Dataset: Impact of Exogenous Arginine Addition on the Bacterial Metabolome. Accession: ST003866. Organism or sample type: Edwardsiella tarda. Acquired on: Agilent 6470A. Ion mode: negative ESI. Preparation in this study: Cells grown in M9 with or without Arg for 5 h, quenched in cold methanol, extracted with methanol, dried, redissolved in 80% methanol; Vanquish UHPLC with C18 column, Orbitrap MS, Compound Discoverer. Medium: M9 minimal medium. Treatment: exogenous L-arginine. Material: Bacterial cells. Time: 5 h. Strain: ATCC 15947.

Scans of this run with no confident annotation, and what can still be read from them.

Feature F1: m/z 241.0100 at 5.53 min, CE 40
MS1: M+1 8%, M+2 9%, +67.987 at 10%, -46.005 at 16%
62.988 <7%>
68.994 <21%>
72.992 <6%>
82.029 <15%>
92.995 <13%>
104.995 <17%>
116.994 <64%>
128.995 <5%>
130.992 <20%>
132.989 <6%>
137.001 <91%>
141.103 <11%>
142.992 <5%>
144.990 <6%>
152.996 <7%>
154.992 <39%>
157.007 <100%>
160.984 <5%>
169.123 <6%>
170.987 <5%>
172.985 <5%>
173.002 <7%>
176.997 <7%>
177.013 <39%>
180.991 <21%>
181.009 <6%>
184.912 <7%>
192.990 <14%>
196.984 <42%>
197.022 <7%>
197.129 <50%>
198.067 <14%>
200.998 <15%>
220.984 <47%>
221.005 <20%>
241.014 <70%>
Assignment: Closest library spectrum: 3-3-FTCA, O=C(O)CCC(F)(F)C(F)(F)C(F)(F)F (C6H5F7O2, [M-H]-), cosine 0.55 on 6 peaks; too weak to name it. Neutral losses: HF to 221.005.

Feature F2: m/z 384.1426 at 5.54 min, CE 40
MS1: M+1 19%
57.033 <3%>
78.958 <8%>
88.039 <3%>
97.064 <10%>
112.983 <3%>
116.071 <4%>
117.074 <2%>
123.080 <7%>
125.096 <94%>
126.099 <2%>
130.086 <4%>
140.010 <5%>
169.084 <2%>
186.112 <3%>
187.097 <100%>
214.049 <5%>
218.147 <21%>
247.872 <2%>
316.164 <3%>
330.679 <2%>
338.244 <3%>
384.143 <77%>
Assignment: A weak lead: LPE 9:1;O2, C14H28NO9P, [M-H]-.
Fragment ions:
- 78.958 O3P-
- 97.064 C6H9O-
- 123.080 C8H11O-
- 125.096 C8H13O-
- 130.086 C6H12NO2-
- 140.010 C2H7NO4P-
- 187.097 C9H15O4- (loss of C5H12NO5P)
- 214.049 C5H13NO6P- (loss of C9H14O3)
- 384.143 C14H27NO9P- (precursor)

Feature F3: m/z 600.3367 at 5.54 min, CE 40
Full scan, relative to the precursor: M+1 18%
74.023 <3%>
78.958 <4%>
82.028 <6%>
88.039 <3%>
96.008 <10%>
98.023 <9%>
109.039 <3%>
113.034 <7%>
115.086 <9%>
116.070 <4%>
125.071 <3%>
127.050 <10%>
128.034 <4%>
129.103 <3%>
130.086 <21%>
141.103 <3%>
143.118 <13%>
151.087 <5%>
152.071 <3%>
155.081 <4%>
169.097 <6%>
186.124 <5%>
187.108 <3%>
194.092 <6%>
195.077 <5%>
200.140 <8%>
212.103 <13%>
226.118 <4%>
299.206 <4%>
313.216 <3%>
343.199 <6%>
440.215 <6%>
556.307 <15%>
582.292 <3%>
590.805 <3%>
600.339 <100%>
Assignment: No annotation.

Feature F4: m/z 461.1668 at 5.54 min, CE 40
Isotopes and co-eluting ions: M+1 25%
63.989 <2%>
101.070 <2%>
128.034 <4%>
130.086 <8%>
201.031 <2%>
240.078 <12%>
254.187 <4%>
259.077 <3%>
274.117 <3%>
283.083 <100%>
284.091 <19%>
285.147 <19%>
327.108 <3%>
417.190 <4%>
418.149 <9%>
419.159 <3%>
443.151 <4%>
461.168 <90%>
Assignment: Formula candidates: C21H25N4O8- (90% of fragment height).

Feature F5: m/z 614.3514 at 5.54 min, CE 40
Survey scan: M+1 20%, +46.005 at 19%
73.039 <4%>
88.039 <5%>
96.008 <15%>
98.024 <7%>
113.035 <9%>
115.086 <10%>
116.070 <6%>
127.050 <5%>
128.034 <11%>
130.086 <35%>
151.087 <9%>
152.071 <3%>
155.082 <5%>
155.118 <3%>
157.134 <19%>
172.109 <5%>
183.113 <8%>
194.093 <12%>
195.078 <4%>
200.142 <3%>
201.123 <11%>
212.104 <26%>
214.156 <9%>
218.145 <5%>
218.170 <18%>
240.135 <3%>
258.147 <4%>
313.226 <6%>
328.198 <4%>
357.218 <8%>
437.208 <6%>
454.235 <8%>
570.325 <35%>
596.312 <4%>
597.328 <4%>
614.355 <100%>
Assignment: Tentative composition C27H48N7O9-.
Fragment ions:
- 73.039 C2H5N2O-
- 88.039 C3H6NO2-
- 96.008 C4H2NO2-
- 98.024 C4H4NO2-
- 113.035 C4H5N2O2-
- 115.086 C5H11N2O-
- 116.070 C5H10NO2-
- 127.050 C5H7N2O2-
- 128.034 C5H6NO3-
- 130.086 C6H12NO2-
- 151.087 C8H11N2O-
- 152.071 C8H10NO2-
- 155.082 C7H11N2O2-
- 155.118 C8H15N2O-
- 157.134 C8H17N2O-
- 172.109 C7H14N3O2-
- 183.113 C9H15N2O2-
- 194.093 C9H12N3O2-
- 195.078 C9H11N2O3-
- 200.142 C14H18N-
- 201.123 C9H17N2O3-
- 212.104 C9H14N3O3-
- 218.170 C7H20N7O-
- 570.325 C25H44N7O8- (loss of C2H4O)
- 597.328 C27H45N6O9- (loss of NH3)
- 614.355 C27H48N7O9- (precursor)

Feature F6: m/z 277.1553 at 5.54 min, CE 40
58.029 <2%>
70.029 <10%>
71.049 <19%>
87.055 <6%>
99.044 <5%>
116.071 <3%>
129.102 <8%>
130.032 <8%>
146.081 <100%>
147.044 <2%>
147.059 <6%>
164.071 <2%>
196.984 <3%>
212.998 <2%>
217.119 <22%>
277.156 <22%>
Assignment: C15H21N2O3-; most likely C15H22N2O3 as [M-H]-. No structure assigned. Class: Carboxylic acids and derivatives. The spectrum may be mixed.
Fragment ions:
- 70.029 C3H4NO-
- 71.049 C4H7O-
- 87.055 C3H7N2O- (loss of C12H14O2)
- 99.044 C5H7O2- (loss of C10H14N2O)
- 129.102 C6H13N2O- (loss of C9H8O2)
- 146.081 C6H12NO3- (loss of C9H9N)
- 277.156 C15H21N2O3- (precursor)

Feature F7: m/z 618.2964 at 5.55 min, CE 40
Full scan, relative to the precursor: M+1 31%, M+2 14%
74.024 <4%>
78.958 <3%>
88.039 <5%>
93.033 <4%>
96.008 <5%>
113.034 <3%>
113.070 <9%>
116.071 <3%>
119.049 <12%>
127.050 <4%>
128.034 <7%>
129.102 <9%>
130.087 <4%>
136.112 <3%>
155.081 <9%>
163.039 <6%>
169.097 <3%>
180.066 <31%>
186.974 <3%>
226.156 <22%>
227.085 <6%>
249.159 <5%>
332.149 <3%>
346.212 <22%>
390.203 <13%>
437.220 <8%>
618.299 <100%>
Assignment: Unassigned.

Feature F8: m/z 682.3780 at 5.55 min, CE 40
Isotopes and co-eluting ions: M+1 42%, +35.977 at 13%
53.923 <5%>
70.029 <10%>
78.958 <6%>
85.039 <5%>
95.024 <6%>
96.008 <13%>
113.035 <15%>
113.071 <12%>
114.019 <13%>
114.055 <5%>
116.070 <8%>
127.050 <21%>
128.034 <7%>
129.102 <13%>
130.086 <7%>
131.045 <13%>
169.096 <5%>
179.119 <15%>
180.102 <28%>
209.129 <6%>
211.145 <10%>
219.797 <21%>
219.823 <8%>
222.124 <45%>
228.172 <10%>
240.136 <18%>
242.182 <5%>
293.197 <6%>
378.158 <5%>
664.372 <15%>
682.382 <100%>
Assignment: No annotation.

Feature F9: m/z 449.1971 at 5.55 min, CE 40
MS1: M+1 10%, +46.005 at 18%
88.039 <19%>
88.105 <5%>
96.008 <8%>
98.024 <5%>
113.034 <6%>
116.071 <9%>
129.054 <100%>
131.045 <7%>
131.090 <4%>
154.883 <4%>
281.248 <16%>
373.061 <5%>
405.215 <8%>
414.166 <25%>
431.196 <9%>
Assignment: Not annotated.

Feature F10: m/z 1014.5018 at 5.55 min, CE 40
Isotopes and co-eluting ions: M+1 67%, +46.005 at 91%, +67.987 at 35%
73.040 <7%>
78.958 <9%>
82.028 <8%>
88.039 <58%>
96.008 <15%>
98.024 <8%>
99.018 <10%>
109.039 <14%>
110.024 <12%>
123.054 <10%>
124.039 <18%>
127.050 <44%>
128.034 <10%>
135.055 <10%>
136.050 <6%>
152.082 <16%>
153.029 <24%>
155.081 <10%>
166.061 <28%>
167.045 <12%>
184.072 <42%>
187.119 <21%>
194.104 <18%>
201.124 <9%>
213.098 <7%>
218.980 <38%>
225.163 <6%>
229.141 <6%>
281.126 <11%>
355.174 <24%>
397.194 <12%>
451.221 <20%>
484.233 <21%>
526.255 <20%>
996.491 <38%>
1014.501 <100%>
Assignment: Neutral losses: H2O to 996.491.

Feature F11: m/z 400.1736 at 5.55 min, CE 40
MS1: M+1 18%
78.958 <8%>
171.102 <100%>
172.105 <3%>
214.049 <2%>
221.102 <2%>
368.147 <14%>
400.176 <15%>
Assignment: C15H31NO9P-; most likely C15H32NO9P as [M-H]-. No structure assigned. Class: Glycerophospholipids.
Fragment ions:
- 78.958 O3P-
- 171.102 C9H15O3-
- 368.147 C14H27NO8P- (loss of CH4O)
- 400.176 C15H31NO9P- (precursor)

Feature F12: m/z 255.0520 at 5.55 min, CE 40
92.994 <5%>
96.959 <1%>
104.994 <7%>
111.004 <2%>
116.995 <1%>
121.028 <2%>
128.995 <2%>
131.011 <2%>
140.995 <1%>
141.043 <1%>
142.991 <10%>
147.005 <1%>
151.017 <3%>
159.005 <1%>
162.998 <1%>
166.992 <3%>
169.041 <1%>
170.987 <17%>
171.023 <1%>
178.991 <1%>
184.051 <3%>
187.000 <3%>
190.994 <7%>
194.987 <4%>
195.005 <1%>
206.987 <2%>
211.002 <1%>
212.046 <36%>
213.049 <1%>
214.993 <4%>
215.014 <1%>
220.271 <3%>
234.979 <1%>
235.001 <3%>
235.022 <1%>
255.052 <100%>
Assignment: C12H7N4O3-; most likely C12H8N4O3 as [M-H]-. No structure assigned. The spectrum may be mixed.

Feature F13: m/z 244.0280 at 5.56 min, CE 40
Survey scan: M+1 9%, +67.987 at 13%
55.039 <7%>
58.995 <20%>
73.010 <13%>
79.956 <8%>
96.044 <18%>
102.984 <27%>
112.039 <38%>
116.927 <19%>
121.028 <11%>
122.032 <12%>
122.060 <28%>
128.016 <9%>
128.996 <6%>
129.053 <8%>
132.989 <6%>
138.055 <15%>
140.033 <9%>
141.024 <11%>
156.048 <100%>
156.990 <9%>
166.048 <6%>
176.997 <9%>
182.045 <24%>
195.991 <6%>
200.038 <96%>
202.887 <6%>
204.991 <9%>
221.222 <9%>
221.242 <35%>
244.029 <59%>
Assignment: Tentative composition C9H10NO5S-.
Candidates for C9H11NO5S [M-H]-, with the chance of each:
- 2-(ethylamino)-5-sulfobenzoic acid, CCNc1ccc(S(=O)(=O)O)cc1C(=O)O, p=20%
- none of these, p=80%
Fragment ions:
- 58.995 C2H3S- (loss of C7H7NO5)
- 73.010 C3H5S- (loss of C6H5NO5)
- 96.044 C5H6NO- (loss of C4H4O4S)
- 102.984 C3H3O2S- (loss of C6H7NO3)
- 112.039 C5H6NO2- (loss of C4H4O3S)
- 121.028 C7H5O2- (loss of C2H5NO3S)
- 122.060 C7H8NO- (loss of C2H2O4S)
- 128.016 C5H6NOS- (loss of C4H4O4)
- 129.053 C6H9O3- (loss of C3HNO2S)
- 138.055 C7H8NO2- (loss of C2H2O3S)
- 140.033 C6H6NO3- (loss of C3H4O2S)
- 156.048 C7H10NOS- (loss of C2O4)
- 166.048 C8H8NO3- (loss of CH2O2S)
- 182.045 C8H8NO4- (loss of CH2OS)
- 200.038 C8H10NO3S- (loss of CO2)
- 244.029 C9H10NO5S- (precursor)

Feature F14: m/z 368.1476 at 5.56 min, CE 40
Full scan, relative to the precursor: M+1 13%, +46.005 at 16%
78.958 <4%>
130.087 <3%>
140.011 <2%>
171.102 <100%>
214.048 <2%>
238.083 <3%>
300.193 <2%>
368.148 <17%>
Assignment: C14H27NO8P-; most likely C14H28NO8P as [M-H]-. No structure assigned. Class: Glycerophospholipids.
Fragment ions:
- 78.958 O3P-
- 171.102 C9H15O3- (loss of C5H12NO5P)
- 368.148 C14H27NO8P- (precursor)

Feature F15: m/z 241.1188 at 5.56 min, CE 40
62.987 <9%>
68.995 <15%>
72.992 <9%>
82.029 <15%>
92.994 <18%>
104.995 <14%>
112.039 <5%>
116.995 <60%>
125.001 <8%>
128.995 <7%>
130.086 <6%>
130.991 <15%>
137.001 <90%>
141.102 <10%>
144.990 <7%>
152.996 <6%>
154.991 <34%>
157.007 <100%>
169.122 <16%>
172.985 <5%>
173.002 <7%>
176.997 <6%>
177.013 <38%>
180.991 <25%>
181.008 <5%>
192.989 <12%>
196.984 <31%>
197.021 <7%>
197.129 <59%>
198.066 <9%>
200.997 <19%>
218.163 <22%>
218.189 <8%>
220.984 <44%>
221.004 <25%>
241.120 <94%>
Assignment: C11H17N2O4-; most likely C11H18N2O4 as [M-H]-. No structure assigned. Some main peaks are unassigned, so the spectrum may be mixed. The spectrum may be mixed.

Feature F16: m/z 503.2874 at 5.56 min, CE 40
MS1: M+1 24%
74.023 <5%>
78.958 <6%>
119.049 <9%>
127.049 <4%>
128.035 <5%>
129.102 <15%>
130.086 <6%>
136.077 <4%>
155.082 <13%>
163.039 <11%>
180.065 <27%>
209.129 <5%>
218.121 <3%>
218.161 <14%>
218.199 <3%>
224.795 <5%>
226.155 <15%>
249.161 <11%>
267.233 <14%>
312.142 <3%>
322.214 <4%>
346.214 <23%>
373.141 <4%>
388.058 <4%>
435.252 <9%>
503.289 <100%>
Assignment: Tentative composition C26H39N4O6-.
Fragment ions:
- 74.023 C2H4NO2-
- 119.049 C8H7O-
- 127.049 C5H7N2O2-
- 128.035 C5H6NO3-
- 129.102 C6H13N2O-
- 130.086 C6H12NO2-
- 136.077 C8H10NO-
- 155.082 C7H11N2O2-
- 163.039 C9H7O3-
- 180.065 C9H10NO3-
- 209.129 C11H17N2O2-
- 226.155 C11H20N3O2-
- 267.233 C17H31O2-
- 312.142 C15H22NO6- (loss of C11H17N3)
- 373.141 C19H21N2O6- (loss of C7H18N2)
- 503.289 C26H39N4O6- (precursor)
